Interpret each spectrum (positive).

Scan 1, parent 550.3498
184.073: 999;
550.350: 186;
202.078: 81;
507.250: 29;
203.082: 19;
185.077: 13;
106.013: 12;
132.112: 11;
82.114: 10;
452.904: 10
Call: Ion formula probably C27H53NO8P+. Likely class: Glycerophospholipids. Estimated probability 0.83. Observed at 4.7 min. CE 23.
Annotated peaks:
- 550.350 C27H53NO8P+ (precursor)
- 184.073 C5H15NO4P+

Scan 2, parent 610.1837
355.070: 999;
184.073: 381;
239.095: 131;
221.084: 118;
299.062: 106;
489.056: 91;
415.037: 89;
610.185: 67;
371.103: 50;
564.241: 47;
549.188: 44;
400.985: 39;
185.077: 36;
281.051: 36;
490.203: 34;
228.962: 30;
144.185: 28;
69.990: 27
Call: Reads as siloxane background ion. Estimated probability 0.95. Observed at 4.6 min. CE 23.

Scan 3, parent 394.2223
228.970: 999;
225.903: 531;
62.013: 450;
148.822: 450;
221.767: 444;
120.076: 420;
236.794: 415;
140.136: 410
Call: Ion formula probably C21H32NO6+. This scan alone may not settle the call. Much of the strong signal is not assigned to this ion. Observed at 4.6 min. CE 23.

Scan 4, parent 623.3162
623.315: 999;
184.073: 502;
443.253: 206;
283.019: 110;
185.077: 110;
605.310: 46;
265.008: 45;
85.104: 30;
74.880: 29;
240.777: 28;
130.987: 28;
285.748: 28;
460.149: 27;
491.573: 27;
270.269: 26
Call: Precursor loses C6H12O6 to 443.253. No confident formula. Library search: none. Observed at 4.6 min. CE 23.

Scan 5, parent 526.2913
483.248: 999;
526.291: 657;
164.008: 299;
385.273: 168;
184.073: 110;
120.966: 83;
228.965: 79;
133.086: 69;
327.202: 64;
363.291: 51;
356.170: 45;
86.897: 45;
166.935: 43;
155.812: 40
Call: Ion formula probably C25H46NNaO7P+. Estimated probability 0.57. Observed at 4.5 min. CE 23.
Annotated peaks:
- 526.291 C25H46NNaO7P+ (precursor)
- 483.248 C23H41NaO7P+ (loss of C2H5N)
- 164.008 C2H8NNaO4P+

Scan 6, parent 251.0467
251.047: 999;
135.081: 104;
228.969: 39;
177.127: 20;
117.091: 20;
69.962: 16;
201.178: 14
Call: No confident formula. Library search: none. Observed at 4.6 min. CE 23.

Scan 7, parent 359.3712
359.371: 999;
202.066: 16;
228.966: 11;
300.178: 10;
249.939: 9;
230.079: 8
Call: Ion formula probably C22H48NO2+. What was isolated is the M+1 isotope of that ion. Observed at 4.6 min. CE 23.

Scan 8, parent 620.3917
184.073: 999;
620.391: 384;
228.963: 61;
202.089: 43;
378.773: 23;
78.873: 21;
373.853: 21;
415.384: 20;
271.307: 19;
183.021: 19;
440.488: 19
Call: Ion formula probably C31H59NO9P+. Likely class: Glycerophospholipids. Estimated probability 0.72. Observed at 4.7 min. CE 23.
Annotated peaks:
- 620.391 C31H59NO9P+ (precursor)
- 184.073 C5H15NO4P+

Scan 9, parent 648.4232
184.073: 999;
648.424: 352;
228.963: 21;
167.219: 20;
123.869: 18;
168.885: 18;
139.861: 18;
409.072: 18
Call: Ion formula probably C33H63NO9P+. Estimated probability 0.63. Observed at 4.6 min. CE 23.
Annotated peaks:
- 648.424 C33H63NO9P+ (precursor)
- 184.073 C5H15NO4P+

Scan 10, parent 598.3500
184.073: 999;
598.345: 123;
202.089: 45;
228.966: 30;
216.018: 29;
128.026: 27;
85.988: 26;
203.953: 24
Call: Ion formula probably C31H53NO8P+. Likely class: Glycerophospholipids. Estimated probability 0.51. Observed at 4.6 min. CE 23.
Annotated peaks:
- 598.345 C31H53NO8P+ (precursor)
- 184.073 C5H15NO4P+

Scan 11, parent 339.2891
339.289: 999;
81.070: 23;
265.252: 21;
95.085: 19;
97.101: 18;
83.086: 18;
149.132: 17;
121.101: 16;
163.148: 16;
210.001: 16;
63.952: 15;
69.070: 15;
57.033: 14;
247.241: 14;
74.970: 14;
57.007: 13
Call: Ion formula C21H39O3+; adduct and structure open. Likely class: Glycerolipids. Estimated probability 0.99. Observed at 4.5 min. CE 23.
Annotated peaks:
- 339.289 C21H39O3+ (precursor)
- 265.252 C18H33O+ (loss of C3H6O2)
- 247.241 C18H31+ (loss of C3H8O3)
- 163.148 C12H19+
- 149.132 C11H17+
- 121.101 C9H13+
- 97.101 C7H13+
- 95.085 C7H11+
- 83.086 C6H11+
- 81.070 C6H9+
- 69.070 C5H9+
- 57.033 C3H5O+

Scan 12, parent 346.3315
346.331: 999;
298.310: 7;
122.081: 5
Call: Ion formula C20H44NO3+; adduct and structure open. Estimated probability 0.99. Observed at 4.6 min. CE 23.
Annotated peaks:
- 346.331 C20H44NO3+ (precursor)
- 298.310 C19H40NO+ (loss of CH4O2)
- 122.081 C4H12NO3+

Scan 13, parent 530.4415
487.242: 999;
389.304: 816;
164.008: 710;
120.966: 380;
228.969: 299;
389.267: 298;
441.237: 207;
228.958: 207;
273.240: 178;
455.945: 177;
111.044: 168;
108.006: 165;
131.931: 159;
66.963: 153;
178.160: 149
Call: Ion formula probably C30H60NO6+. This scan alone may not settle the call. Much of the strong signal is not assigned to this ion. Observed at 4.7 min. CE 23.

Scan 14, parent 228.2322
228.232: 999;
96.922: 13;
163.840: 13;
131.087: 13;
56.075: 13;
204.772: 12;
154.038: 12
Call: Ion formula probably C14H30NO+. This scan alone may not settle the call. Observed at 4.6 min. CE 23.

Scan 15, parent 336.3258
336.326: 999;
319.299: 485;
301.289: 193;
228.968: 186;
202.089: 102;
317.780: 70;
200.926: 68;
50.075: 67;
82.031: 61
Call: Ion formula probably C22H42NO+. Estimated probability 0.87. Observed at 4.5 min. CE 23.
Annotated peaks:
- 336.326 C22H42NO+ (precursor)
- 319.299 C22H39O+ (loss of NH3)
- 301.289 C22H37+ (loss of H2O + NH3)

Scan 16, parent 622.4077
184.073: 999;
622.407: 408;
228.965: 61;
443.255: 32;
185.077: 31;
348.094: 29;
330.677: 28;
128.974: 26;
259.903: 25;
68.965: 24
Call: Likely formula C31H60NO9P ([M+H]+, ion C31H61NO9P+). Likely class: Glycerophospholipids. This scan alone may not settle the call. Estimated probability 0.74. Observed at 4.6 min. CE 23.
Annotated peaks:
- 622.407 C31H61NO9P+ (precursor)
- 184.073 C5H15NO4P+

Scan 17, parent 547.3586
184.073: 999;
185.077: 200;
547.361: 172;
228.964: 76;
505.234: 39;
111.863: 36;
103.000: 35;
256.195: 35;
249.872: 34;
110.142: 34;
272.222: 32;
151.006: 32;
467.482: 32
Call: A weak lead: LPC 20:3, C28H52NO7P, [M+H]+. What was isolated is the M+1 isotope of that ion. Estimated probability 0.61. Observed at 4.5 min. CE 23.

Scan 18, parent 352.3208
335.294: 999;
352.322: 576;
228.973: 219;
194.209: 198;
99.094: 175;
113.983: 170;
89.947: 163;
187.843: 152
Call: Ion formula C22H42NO2+; adduct and structure open. Observed at 4.7 min. CE 23.

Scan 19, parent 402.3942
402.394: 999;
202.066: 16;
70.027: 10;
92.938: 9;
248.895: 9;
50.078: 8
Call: Ion formula probably C24H52NO3+. This scan alone may not settle the call. Observed at 4.5 min. CE 23.

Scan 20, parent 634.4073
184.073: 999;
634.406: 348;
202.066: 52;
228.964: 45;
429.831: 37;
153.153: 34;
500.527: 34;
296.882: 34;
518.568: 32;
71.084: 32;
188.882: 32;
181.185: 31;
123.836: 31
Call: Likely the lipid PS 26:0 (C32H62NO10P, [M+H-H2O]+). Estimated probability 0.78. Observed at 4.6 min. CE 23.
Annotated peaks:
- 634.406 C32H61NO9P+ (precursor)
- 202.066 C15H8N+
- 184.073 C5H15NO4P+

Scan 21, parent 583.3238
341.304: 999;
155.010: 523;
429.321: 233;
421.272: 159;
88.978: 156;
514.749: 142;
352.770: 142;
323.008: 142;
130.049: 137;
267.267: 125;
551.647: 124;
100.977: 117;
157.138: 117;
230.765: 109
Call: A weak lead: LPI 18:0, C27H53O12P, [M+H-H2O]+. Estimated probability 0.59. Observed at 4.6 min. CE 23.
Annotated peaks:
- 429.321 C24H45O6+
- 421.272 C21H42O6P+
- 341.304 C21H41O3+
- 155.010 C3H8O5P+

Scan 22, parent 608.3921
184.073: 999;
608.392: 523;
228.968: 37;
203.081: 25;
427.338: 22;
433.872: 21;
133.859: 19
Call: Ion formula probably C30H59NO9P+. Estimated probability 0.74. Observed at 4.7 min. CE 23.
Annotated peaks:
- 608.392 C30H59NO9P+ (precursor)
- 184.073 C5H15NO4P+

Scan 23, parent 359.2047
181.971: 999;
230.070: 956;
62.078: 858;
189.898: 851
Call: Ion formula probably C21H28NO4+. What was isolated is the M+1 isotope of that ion. The spectrum may be mixed. Observed at 4.7 min. CE 23.

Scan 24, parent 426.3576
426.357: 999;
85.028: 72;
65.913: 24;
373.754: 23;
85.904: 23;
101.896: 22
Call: Ion formula probably C25H48NO4+. This scan alone may not settle the call. Observed at 4.5 min. CE 23.

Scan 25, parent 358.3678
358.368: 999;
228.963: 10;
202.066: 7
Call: Ion formula probably C22H48NO2+. This scan alone may not settle the call. Observed at 4.5 min. CE 23.

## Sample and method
Sample origin: Homo sapiens
MS platform: Thermo Orbitrap Exploris 240
Material: cultured fibroblast cells
Strain: HFF-hTERT fibroblasts
Treatment: HCMV infection (TB40/E-GFP)
Time: 24 hours post infection
Sample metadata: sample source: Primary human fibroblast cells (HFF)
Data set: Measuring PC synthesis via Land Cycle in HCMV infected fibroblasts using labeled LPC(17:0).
